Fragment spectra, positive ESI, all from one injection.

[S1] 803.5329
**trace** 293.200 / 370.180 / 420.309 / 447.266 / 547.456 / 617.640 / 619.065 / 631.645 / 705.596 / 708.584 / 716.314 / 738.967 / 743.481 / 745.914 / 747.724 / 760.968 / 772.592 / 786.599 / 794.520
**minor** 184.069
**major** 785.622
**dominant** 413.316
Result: Tentatively the lipid PE 40:9 (C45H72NO8P, [M+NH4]+). (p = 0.58). tR 1976 s.
Fragment ions: 420.309 C25H42NO4+

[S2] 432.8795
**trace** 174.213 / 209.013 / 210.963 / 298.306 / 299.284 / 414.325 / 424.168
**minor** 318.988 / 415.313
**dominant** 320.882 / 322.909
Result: Likely inorganic or metal-containing ion. A better scan would help confirm this. (p = 0.76). tR 2025 s.

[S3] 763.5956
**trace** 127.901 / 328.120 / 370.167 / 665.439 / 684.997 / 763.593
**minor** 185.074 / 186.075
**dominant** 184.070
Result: Ion formula C41H84N2O8P+; adduct and structure open. A better scan would help confirm this. tR 2053 s.

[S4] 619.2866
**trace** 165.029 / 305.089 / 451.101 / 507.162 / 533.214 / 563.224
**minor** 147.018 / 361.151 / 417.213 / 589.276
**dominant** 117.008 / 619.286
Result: Losses from the precursor: CH2O to 589.276. Candidate ion formulas, none certain: C31H43N2O11+, score 0.14. tR 2055 s.

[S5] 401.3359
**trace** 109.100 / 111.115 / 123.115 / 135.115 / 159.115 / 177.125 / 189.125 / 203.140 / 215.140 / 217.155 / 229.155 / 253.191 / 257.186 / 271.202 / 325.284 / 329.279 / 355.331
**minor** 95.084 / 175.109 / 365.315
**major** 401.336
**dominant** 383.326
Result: Losses from the precursor: H2O to 383.326, 2 H2O to 365.315. Candidate ion formulas, none certain: C22H45N2O4+, score 0.89. The first would be C22H44N2O4 as [M+H]+. Assuming C22H45N2O4+: fragment formulas: 383.326 C22H43N2O3+, 365.315 C22H41N2O2+, 355.331 C21H43N2O2+, 329.279 C18H37N2O3+, 325.284 C19H37N2O2+, 271.202 C14H27N2O3+, 257.186 C13H25N2O3+, 229.155 C11H21N2O3+, 217.155 C10H21N2O3+, 215.140 C10H19N2O3+, 203.140 C9H19N2O3+. tR 2118 s.

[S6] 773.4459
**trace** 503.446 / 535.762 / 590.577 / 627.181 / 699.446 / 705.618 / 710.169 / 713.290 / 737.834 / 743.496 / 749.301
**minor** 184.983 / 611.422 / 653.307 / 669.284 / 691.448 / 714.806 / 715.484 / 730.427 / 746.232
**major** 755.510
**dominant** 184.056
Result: Tentative composition C41H66NaO12+. A better scan would help confirm this. tR 2121 s.

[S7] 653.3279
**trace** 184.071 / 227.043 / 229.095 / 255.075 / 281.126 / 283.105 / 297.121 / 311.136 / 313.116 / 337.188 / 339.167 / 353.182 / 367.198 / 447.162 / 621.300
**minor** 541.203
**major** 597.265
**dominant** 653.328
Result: Losses from the precursor: C4H8 to 597.265. Candidate ion formulas, none certain: C32H49N2O12+, score 0.24. tR 2127 s.

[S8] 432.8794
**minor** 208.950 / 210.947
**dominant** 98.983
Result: Likely inorganic or metal-containing ion. (p = 0.80). tR 2145 s.

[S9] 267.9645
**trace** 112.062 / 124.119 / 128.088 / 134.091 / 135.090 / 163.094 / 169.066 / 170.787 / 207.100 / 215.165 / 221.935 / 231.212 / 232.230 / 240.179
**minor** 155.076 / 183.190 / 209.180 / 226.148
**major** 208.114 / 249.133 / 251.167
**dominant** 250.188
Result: Likely inorganic or metal-containing ion. A better scan would help confirm this. (p = 0.78). tR 2180 s.

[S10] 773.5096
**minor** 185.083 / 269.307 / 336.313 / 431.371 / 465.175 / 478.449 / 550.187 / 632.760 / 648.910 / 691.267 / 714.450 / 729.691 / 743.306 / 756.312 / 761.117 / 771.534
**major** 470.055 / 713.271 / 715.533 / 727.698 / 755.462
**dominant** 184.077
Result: Tentatively the lipid PS 34:4 (C40H70NO10P, [M+NH4]+). tR 2203 s.

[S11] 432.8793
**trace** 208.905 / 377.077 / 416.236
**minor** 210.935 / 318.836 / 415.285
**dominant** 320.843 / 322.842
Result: Likely inorganic or metal-containing ion. A better scan would help confirm this. (p = 0.69). tR 2213 s.

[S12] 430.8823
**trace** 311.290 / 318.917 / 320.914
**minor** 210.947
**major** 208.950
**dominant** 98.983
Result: Likely inorganic or metal-containing ion. (p = 0.80). tR 2233 s.

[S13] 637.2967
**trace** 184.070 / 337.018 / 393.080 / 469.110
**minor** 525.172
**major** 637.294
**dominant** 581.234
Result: Losses from the precursor: C4H8 to 581.234. Candidate ion formulas, none certain: C34H46NaO10+, score 0.13. tR 2237 s.

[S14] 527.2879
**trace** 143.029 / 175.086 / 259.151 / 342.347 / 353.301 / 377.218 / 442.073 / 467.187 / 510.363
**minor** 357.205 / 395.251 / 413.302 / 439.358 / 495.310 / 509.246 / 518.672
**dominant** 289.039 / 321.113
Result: Tentative composition C28H39N4O6+. A better scan would help confirm this. (p = 0.60). tR 2246 s.
Fragment ions: 321.113 C20H17O4+; 357.205 C22H29O4+; 413.302 C25H39N3O2+•

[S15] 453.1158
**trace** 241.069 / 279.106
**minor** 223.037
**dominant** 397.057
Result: Tentative composition C22H22NaO9+. Some main peaks are unassigned, so the spectrum may be mixed. tR 2279 s.

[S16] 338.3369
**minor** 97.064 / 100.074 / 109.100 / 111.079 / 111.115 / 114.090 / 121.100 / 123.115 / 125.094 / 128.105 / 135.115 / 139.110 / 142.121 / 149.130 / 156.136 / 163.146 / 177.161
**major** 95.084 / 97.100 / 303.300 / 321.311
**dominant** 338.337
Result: Losses from the precursor: NH3 to 321.311, H2O + NH3 to 303.300. tR 2291 s.

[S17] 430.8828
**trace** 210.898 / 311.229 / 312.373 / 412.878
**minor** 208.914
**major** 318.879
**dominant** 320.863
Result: Likely inorganic or metal-containing ion. (p = 0.65). tR 2354 s.

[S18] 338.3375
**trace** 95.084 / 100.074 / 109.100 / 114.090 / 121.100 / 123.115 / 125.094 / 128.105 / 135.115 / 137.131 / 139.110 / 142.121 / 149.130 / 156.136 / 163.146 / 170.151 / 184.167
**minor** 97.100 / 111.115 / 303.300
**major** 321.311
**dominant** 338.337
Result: Losses from the precursor: NH3 to 321.311, H2O + NH3 to 303.300. tR 2356 s.

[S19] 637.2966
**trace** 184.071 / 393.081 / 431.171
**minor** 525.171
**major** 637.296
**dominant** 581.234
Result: Losses from the precursor: C4H8 to 581.234. Candidate ion formulas, none certain: C31H45N2O12+, score 0.17. tR 2361 s.

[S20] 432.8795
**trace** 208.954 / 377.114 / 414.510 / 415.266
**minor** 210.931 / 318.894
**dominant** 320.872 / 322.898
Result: Likely inorganic or metal-containing ion. A better scan would help confirm this. (p = 0.76). tR 2375 s.

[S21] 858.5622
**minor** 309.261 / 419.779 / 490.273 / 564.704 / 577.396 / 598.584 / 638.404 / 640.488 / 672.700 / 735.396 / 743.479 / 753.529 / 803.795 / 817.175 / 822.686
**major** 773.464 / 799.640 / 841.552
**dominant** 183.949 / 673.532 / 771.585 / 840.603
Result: Tentative composition C44H81N3O11P+. Another ion of the same compound would help confirm this. tR 2397 s.

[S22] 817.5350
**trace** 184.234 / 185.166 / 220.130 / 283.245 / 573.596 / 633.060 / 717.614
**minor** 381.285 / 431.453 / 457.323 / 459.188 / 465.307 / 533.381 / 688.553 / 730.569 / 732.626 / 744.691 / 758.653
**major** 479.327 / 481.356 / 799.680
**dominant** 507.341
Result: Tentatively the lipid PC 34:5;O3 (C42H74NO11P, [M+NH4]+). A better scan would help confirm this. (p = 0.66). tR 2398 s.
Fragment ions: 381.285 C19H41O7+; 481.356 C27H50N2O3P+; 507.341 C28H47N2O6+; 573.596 C40H77O+

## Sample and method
Sample origin: Homo sapiens
MS platform: LTQ Orbitrap Velos
Time: 36 h
Material: cultured lung cells, lipid extract
Method: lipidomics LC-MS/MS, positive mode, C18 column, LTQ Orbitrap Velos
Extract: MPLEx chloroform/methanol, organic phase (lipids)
Strain: Calu-3
Treatment: pandemic H1N1 influenza virus (Cal04)
Title: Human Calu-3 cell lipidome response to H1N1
Tags: omics, lipidomics, H7N9
Accession: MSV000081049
